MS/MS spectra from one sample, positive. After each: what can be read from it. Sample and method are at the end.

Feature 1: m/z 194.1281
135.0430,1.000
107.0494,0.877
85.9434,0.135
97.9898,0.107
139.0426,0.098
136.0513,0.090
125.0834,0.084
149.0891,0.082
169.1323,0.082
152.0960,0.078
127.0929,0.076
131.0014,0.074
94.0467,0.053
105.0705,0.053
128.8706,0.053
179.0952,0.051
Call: Ion formula probably C10H16N3O+. The call may need more than this one scan. RT = 5.8 min

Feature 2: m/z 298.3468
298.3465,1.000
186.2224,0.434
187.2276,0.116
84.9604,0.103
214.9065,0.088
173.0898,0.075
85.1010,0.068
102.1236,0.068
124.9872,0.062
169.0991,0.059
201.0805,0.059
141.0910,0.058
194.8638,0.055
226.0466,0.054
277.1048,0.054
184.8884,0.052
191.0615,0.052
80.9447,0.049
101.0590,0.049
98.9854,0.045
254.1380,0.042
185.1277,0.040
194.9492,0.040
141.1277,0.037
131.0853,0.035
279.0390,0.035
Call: Ion formula C20H44N+; adduct and structure open. RT = 5.8 min

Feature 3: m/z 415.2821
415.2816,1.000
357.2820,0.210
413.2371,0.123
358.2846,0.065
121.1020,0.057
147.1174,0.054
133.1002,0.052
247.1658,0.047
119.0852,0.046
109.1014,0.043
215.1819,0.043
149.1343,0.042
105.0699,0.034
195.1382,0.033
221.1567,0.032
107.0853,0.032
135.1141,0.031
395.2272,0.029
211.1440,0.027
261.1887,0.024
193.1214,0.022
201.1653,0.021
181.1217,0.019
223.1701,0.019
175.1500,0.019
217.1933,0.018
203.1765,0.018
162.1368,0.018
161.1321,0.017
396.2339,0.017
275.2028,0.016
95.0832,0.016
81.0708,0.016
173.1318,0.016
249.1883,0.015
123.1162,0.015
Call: Ion formula C24H40NaO4+; adduct and structure open. This scan alone may not settle the call. RT = 5.9 min

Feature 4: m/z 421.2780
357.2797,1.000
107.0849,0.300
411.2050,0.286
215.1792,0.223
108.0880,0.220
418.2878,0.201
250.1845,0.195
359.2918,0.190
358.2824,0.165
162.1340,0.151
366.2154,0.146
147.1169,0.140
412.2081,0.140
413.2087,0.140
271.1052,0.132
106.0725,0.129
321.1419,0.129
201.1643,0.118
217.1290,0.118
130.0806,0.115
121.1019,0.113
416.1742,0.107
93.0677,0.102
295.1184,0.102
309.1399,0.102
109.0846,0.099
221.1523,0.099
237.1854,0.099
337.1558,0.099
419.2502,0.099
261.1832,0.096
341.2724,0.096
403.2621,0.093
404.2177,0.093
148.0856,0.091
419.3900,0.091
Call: Low-mass fragments fit 147.1169 C11H15+, 121.1019 C9H13+, 107.0849 C8H11+. No formula scored well. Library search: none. RT = 5.9 min

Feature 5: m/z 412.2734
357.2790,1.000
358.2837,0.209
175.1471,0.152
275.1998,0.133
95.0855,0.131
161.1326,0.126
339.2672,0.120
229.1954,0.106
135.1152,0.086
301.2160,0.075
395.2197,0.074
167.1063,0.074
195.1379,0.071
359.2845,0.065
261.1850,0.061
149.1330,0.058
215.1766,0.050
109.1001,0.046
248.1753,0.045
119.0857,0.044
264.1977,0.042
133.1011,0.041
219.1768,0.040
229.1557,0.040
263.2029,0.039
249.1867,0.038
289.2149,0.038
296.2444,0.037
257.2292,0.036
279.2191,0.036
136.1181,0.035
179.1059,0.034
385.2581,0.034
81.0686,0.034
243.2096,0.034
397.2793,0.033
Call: Low-mass fragments fit 161.1326 C12H17+, 149.1330 C11H17+, 95.0855 C7H11+. No formula scored well. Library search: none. RT = 5.9 min

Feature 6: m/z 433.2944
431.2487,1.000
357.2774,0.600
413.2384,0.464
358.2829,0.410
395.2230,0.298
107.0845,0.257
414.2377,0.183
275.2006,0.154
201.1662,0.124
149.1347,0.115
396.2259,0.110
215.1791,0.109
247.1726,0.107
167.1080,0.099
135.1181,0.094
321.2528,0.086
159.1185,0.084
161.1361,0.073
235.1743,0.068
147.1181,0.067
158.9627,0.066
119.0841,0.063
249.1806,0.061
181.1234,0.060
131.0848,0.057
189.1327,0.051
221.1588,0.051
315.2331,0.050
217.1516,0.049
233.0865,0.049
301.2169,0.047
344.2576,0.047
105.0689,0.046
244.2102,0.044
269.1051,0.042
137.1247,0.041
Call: Ion formula probably C24H42NaO5+. This ion alone may not settle the call. Much of the strong signal is not assigned to this ion. RT = 6.0 min

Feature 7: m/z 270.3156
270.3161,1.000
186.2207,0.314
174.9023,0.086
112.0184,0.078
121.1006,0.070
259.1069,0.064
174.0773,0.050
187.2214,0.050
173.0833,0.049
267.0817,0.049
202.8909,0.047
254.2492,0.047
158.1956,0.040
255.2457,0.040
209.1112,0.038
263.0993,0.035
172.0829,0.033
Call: Ion formula C18H40N+; adduct and structure open. RT = 6.1 min

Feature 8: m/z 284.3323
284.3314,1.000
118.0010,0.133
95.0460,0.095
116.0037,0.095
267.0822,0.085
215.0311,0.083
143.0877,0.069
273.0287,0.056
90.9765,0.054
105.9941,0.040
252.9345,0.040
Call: Ion formula probably C19H42N+. This scan alone may not settle the call. RT = 6.2 min

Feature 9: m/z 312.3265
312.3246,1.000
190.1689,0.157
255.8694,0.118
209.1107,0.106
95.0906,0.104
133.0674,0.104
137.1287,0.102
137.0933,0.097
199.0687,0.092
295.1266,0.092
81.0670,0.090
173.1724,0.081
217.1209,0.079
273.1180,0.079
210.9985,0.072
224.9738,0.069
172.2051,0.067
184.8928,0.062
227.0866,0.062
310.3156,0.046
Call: Ion formula probably C20H42NO+. This scan alone may not settle the call. RT = 6.4 min

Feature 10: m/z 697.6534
360.3219,1.000 C22H43NNaO+
361.3232,0.316
226.9521,0.195
90.9760,0.118
304.9140,0.112
651.0569,0.110
362.9260,0.088
218.9181,0.083
286.9919,0.081
294.8499,0.081
216.8929,0.079
358.8767,0.079
411.2029,0.075
594.9525,0.075
350.8836,0.072
438.1937,0.072
82.9440,0.070
484.8866,0.070
322.8846,0.068
495.2097,0.068
158.9709,0.066
320.8649,0.066
294.9530,0.061
293.8798,0.055
361.1288,0.055
695.1829,0.046
Call: Ion formula probably C44H86N2NaO2+. This scan alone may not settle the call. RT = 6.4 min

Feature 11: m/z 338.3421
97.1013,1.000 C7H13+
83.0852,0.929 C6H11+
95.0857,0.794 C7H11+
93.0692,0.588 C7H9+
121.1018,0.549 C9H13+
107.0851,0.511 C8H11+
100.0760,0.461 C5H10NO+
114.0911,0.431 C6H12NO+
109.1017,0.428 C8H13+
81.0684,0.417
135.1167,0.330 C10H15+
111.0808,0.325 C7H11O+
86.0597,0.322 C4H8NO+
149.1315,0.301 C11H17+
139.1125,0.230 C9H15O+
111.1173,0.222 C8H15+
97.0652,0.207 C6H9O+
163.1483,0.204 C12H19+
338.3420,0.201 precursor
85.1010,0.199 C6H13+
79.0548,0.192 C6H7+
303.3061,0.162 C22H39+
125.0950,0.162
128.1081,0.160
321.3155,0.153 C22H41O+
123.1176,0.127 C9H15+
296.3357,0.112
177.1631,0.096 C13H21+
83.0490,0.095 C5H7O+
153.1258,0.093
77.0386,0.089 C6H5+
240.2331,0.081 C15H30NO+
142.1212,0.076
184.1692,0.071 C11H22NO+
100.1145,0.070
170.1540,0.067 C10H20NO+
Call: Likely formula C22H43NO ([M+H]+, ion C22H44NO+). Class: Fatty Acyls. RT = 6.5 min

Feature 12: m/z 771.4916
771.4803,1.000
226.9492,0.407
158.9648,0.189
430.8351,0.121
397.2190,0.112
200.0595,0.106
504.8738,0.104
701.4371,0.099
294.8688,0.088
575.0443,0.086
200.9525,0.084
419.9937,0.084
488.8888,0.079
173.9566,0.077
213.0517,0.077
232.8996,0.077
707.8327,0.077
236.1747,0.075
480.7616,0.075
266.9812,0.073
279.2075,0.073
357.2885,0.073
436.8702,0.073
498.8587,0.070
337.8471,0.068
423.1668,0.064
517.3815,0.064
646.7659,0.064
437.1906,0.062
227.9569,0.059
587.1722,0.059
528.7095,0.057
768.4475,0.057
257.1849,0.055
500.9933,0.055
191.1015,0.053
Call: Ion formula probably C40H72N2O10P+. This scan alone may not settle the call. RT = 6.6 min

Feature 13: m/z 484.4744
228.2314,1.000 C14H30NO+
484.4705,0.789 precursor
283.2623,0.627 C18H35O2+
256.2621,0.409 C16H34NO+
255.2339,0.297
284.2868,0.229
437.2624,0.229
257.2673,0.216
195.0577,0.119
184.8915,0.110
246.2410,0.108
254.9206,0.106
133.0987,0.099
165.1140,0.099
102.0912,0.094 C5H12NO+
121.0103,0.094
161.9012,0.090
213.1587,0.088
284.8463,0.088
158.9664,0.085
229.2384,0.083
247.2416,0.081 C18H31+
439.8394,0.081
113.1312,0.076
227.1969,0.076
427.1702,0.076
195.0975,0.072
226.9497,0.072
151.0271,0.063
311.1570,0.056
231.2325,0.054 C14H31O2+
438.8779,0.054
225.0365,0.052
Call: Tentatively the lipid Cer 30:0;O2 (C30H61NO3, [M+H]+). This scan alone may not settle the call. RT = 6.6 min

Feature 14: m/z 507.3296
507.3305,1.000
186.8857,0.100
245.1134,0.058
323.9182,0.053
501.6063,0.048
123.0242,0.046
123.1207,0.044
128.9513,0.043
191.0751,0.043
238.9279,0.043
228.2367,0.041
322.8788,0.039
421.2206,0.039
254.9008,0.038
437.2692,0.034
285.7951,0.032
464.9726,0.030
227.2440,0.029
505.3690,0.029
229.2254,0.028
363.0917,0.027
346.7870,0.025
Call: Ion formula probably C29H47O7+. This scan alone may not settle the call. RT = 6.6 min

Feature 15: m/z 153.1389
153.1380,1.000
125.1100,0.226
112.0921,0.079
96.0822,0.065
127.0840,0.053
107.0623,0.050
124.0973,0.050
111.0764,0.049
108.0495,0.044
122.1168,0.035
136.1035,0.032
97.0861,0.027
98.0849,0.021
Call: Ion formula C9H17N2+; adduct and structure open. RT = 6.6 min

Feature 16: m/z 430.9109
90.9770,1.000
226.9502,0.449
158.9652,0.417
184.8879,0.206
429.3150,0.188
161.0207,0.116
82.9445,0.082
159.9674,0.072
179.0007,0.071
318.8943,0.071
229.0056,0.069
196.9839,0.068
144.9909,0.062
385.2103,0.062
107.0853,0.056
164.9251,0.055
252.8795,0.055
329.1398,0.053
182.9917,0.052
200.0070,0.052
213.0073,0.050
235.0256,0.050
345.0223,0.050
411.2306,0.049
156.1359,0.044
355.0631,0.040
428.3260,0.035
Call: Likely inorganic or metal-containing ion. RT = 6.7 min

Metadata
Source: Lactobacillus vaginalis
Acquired on: maXis
Study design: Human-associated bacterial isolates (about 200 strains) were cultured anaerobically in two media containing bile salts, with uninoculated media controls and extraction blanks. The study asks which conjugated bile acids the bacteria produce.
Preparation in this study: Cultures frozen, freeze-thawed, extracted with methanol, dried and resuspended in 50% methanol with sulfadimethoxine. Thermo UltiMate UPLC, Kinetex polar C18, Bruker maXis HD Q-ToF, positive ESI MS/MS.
Material: bacterial culture
Medium: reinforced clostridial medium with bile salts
Strain: Lactobacillus vaginalis EX336960VC12
Time: 72 h anaerobic incubation
Method: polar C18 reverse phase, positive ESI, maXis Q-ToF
Extract: methanol
Dataset: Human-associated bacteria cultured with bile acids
